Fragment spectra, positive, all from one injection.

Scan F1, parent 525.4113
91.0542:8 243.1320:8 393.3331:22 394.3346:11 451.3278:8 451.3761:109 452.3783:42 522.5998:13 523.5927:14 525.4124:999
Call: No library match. No formula scored well. Fragments with one fitting formula: 91.0542 C7H7+. RT 543 s.

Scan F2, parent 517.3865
105.0743:48 233.1136:999[C12H18NaO3+] 234.1158:175 235.1298:247[C12H20NaO3+] 251.1253:64[C12H20NaO4+] 262.1521:42 311.2958:48 514.3468:40 515.3552:99 517.3824:145[C30H54NaO5+ precursor]
Call: C30H54NaO5+; most likely C30H54O5 as [M+Na]+. No structure assigned. RT 524 s.

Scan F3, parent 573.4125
136.0833:13 189.1128:16 228.1331:15 299.1623:16 317.1719:999[C17H26NaO4+] 318.1737:180 319.1801:46 431.2402:15 571.4503:37 573.4102:225[C33H58NaO6+ precursor]
Call: C33H58NaO6+; most likely C33H58O6 as [M+Na]+. No structure assigned. RT 515 s.

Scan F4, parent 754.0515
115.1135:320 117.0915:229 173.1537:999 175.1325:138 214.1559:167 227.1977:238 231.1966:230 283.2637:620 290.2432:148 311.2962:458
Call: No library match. No formula scored well. Fragments with one fitting formula: 117.0915 C6H13O2+. RT 556 s.

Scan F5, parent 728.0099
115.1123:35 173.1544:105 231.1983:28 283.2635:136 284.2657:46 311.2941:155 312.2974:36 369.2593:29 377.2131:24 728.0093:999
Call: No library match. No formula scored well. Fragments with one fitting formula: 173.1544 C10H21O2+, 115.1123 C7H15O+. RT 546 s.

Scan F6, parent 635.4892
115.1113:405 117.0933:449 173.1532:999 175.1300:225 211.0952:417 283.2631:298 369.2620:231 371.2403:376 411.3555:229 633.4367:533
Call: Tentative composition C38H67O7+. This scan alone may not settle the call. RT 520 s.

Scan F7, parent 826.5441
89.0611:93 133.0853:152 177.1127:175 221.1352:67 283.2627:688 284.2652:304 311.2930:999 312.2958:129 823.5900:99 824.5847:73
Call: Tentative composition C41H81NO13P+. This spectrum alone may not be enough to confirm it. RT 548 s.

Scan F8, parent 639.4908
239.2368:23 255.2326:56[C16H31O2+] 281.2453:19 283.2628:999 284.2664:168 285.2643:27 311.2935:44 377.2173:24 411.3636:24 637.4493:22
Call: [M+K]+ of C36H72O6; probably 2-[2-[2-(2-dodecoxyethoxy)ethoxy]ethoxy]ethyl hexadecanoate, CCCCCCCCCCCCCCCC(=O)OCCOCCOCCOCCOCCCCCCCCCCCC or a near isomer. RT 530 s.

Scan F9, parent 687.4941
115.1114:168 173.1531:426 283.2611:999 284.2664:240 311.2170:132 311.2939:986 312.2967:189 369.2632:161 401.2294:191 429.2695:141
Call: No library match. No formula scored well. RT 540 s.

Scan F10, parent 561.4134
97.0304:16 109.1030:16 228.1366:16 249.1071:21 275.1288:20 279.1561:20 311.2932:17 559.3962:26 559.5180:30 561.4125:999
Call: Tentative composition C32H58NaO6+. This ion alone may not settle the call. RT 533 s.

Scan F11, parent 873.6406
133.0862:74 283.2636:969 284.2672:175 285.2694:28 311.2947:999 312.2996:247 313.3039:37 377.2079:44[C20H34KO4+] 871.6168:41 873.6317:45
Call: Tentative composition C47H94KO11+. This ion alone may not settle the call. RT 554 s.

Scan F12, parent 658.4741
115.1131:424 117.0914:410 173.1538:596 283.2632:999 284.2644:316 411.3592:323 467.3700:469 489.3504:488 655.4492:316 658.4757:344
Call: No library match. No formula scored well. Fragments with one fitting formula: 117.0914 C6H13O2+. RT 530 s.

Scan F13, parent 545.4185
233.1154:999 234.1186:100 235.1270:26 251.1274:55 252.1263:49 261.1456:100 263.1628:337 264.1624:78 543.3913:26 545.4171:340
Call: Tentative composition C34H57O5+. This scan alone may not settle the call. RT 545 s.

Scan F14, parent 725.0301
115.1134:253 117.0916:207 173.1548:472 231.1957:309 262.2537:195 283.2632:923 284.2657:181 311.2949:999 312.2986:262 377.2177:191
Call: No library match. No formula scored well. Fragments with one fitting formula: 173.1548 C10H21O2+, 117.0916 C6H13O2+. RT 545 s.

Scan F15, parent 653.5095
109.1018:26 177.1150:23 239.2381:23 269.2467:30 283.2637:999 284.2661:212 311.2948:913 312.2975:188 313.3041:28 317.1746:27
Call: Tentative composition C37H74KO6+. This ion alone may not settle the call. RT 591 s.

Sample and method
Organism or sample type: Homo sapiens
Acquired on: maXis
Extract: methanol 100%
Side: Left
Clinical group: transplant recipients, chronic illness
Time: lab visit
Material: face skin swab
Treatment: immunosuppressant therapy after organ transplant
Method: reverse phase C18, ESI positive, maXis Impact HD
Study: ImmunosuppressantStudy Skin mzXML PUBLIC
